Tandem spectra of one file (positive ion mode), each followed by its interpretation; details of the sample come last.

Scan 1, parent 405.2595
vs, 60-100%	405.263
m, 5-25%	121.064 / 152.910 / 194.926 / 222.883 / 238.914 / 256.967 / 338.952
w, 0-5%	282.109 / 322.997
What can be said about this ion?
Tentative composition C22H38NaO5+. Another ion of the same compound would help confirm this. Retention 1.0 min.

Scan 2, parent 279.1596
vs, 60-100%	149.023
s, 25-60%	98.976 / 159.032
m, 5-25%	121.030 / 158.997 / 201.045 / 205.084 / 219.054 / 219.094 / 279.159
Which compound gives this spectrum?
Reads as calcium adduct ion (CaC10H27N2O4+). Retention 1.1 min.

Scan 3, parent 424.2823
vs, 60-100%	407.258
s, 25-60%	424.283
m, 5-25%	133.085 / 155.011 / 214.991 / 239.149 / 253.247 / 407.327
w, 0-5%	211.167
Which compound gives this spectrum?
Precursor loses NH3 to 407.258. Candidate ion formulas, none certain: C20H43NO6P+ (score 0.63, explains 69%). Under C20H43NO6P+: peaks explained: 407.258 C20H40O6P+, 155.011 C3H8O5P+, 133.085 C6H13O3+. Retention 1.8 min.

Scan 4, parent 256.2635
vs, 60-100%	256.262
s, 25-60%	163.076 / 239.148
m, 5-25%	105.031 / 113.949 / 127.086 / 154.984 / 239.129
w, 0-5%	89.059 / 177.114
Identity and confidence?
Tentative composition C16H34NO+. Some main peaks are unassigned, so the spectrum may be mixed. Retention 2.5 min.

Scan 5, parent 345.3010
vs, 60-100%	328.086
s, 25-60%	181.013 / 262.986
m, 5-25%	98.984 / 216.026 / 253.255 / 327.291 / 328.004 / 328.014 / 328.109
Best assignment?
Tentative composition C20H41O4+. This scan alone may not settle the call. Some main peaks are unassigned, so the spectrum may be mixed. Retention 3.0 min.

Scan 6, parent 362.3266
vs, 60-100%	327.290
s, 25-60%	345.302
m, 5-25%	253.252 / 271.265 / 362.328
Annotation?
Probably MG 17:0, C20H40O4, as [M+NH4]+. Retention 3.2 min.
Assigned peaks: 362.328 C20H44NO4+ precursor | 345.302 C20H41O4+ (loss of NH3) | 327.290 C20H39O3+ (loss of H2O + NH3) | 271.265 C17H35O2+ (loss of C3H9NO2) | 253.252 C17H33O+

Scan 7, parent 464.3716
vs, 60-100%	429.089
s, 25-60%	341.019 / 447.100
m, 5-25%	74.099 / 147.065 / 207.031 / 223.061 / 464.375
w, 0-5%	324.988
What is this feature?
Likely siloxane background ion. Retention 3.6 min.

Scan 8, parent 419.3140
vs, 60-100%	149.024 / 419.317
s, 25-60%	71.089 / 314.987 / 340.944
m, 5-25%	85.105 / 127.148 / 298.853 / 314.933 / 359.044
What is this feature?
The ion is C26H43O4+. This scan alone may not settle the call. Retention 4.6 min.

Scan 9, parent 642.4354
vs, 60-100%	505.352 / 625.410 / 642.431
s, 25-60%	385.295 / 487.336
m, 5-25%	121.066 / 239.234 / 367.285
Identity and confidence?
Precursor loses NH3 to 625.410. By mass alone: 121.066 C8H9O+. Retention 4.6 min.

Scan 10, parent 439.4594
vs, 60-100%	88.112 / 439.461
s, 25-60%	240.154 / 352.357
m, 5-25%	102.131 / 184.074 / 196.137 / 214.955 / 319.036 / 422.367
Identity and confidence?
Tentative composition C28H59N2O+. This scan alone may not settle the call. Retention 5.4 min.
Assigned peaks: 439.461 C28H59N2O+ precursor | 352.357 C23H46NO+ (loss of C5H13N) | 88.112 C5H14N+

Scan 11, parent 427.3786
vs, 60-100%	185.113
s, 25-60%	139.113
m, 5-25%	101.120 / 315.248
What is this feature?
Ion C26H51O4+, likely [M+H]+ of C26H50O4; structure open. Retention 5.6 min.

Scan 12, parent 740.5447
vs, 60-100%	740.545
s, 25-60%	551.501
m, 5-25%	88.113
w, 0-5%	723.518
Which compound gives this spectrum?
Tentative composition C38H79NO10P+. Retention 5.6 min.
Assigned peaks: 740.545 C38H79NO10P+ precursor | 723.518 C38H76O10P+ (loss of NH3) | 551.501 C35H67O4+

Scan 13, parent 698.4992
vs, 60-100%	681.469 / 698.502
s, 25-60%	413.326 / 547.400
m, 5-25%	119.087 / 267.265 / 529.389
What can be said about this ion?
Tentative composition C42H68NO7+. Retention 5.9 min.
Assigned peaks: 698.502 C42H68NO7+ precursor | 681.469 C42H65O7+ (loss of NH3) | 547.400 C33H55O6+ | 529.389 C33H53O5+ | 413.326 C24H45O5+ | 119.087 C9H11+
Ranked candidates for C42H64O7 [M+NH4]+: CCCCCCCCCCCCCCCCCC(=O)OCC(O)C1OC(c2ccc(C)c(C)c2)OC2COC(c3ccc(C)c(C)c3)OC21, p=0.23 | none of these, p=0.77

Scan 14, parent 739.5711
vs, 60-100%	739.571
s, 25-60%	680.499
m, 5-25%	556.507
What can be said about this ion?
Ion C40H81N2NaO6P+, likely [M+Na]+ of C40H81N2O6P; structure open. Likely class: Sphingolipids. Retention 6.1 min.
Assigned peaks: 739.571 C40H81N2NaO6P+ precursor | 680.499 C37H72NNaO6P+ (loss of C3H9N)

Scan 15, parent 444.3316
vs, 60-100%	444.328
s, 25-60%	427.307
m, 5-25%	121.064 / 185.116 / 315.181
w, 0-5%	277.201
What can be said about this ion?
Tentatively CC(C)(C)CC(C)(C)c1ccc(OCCOCCOCCOCCOCCO)cc1 (C24H42O6, [M+NH4]+). This scan alone may not settle the call. Retention 6.6 min.
Assigned peaks: 444.328 C24H46NO6+ precursor | 427.307 C24H43O6+ (loss of NH3) | 315.181 C16H27O6+ | 277.201 C14H29O5+ | 121.064 C8H9O+
Ranked candidates for C24H42O6 [M+NH4]+: CC(C)(C)CC(C)(C)c1ccc(OCCOCCOCCOCCOCCO)cc1, p=0.69 | none of these, p=0.31

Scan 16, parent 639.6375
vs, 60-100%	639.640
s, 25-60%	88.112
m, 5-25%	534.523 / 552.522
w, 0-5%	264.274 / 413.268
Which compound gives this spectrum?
By mass alone: 88.112 C5H14N+. Candidate ion formulas, none certain: C40H83N2O3+ (score 0.11, explains 52%). Retention 6.9 min.

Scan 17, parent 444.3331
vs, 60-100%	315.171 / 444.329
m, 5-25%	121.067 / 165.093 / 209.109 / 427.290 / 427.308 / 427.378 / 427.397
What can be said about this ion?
Tentative composition C24H46NO6+. This scan alone may not settle the call. Retention 7.1 min.

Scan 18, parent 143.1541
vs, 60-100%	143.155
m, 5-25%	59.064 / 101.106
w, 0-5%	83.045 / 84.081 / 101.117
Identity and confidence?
Precursor loses C3H9N to 84.081. By mass alone: 84.081 C5H10N+. Often a marker: 84.081 (lysine or pipecolate immonium); isomers are possible. Retention 7.1 min.

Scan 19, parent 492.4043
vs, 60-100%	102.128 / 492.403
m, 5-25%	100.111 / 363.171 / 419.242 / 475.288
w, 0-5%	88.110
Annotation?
By mass alone: 102.128 C6H16N+, 100.111 C6H14N+. Candidate ion formulas, none certain: C30H54NO4+ (score 0.38, explains 47%). Retention 7.6 min.

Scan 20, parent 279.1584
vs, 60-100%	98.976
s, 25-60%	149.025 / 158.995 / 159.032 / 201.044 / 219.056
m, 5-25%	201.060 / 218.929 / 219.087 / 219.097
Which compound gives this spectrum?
Reads as calcium adduct ion (CaC10H27N2O4+). Retention 7.7 min.

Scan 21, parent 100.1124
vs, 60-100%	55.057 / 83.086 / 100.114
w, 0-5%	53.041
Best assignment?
Precursor loses NH3 to 83.086. By mass alone: 83.086 C6H11+. Retention 17.9 min.

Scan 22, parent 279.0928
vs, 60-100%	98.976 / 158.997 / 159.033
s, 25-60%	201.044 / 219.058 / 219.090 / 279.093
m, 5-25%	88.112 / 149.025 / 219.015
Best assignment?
Likely metal adduct ion. Retention 17.9 min.

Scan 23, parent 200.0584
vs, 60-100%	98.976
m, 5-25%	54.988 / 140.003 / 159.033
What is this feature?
Reads as calcium adduct ion (CaC7H14NO3+). Retention 18.0 min.

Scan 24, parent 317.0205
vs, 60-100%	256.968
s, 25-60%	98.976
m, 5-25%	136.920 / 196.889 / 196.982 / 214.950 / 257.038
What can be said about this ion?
Likely inorganic or metal-containing ion. Retention 18.0 min.

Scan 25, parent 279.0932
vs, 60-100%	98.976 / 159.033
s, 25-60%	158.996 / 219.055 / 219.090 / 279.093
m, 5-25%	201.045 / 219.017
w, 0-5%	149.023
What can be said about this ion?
Likely metal adduct ion. Retention 18.2 min.

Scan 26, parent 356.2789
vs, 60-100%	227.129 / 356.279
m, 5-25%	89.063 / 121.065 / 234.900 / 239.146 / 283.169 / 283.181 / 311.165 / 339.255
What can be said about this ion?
Tentative composition C20H38NO4+. This scan alone may not settle the call. Retention 18.2 min.
Assigned peaks: 356.279 C20H38NO4+ precursor | 339.255 C20H35O4+ (loss of NH3) | 227.129 C12H19O4+ | 121.065 C8H9O+

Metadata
Study design: Study of how chronic exercise training and an acute exercise session affect metabolic risk factors and adipose tissue in overweight adults. Adipose tissue was sampled before and one hour after a 1 h exercise session. Pooled plasma, lipid standards and experiment pools serve as controls.
Sample metadata: run type: standard; material: lipid standards; method: QTOF positive mode
Dataset: Metabolomics Workbench ST000777 - GNPS - Metabolic Adaptations to Chronic and Acute Exercise in Overweight Adults (ATX-Study) preliminary data
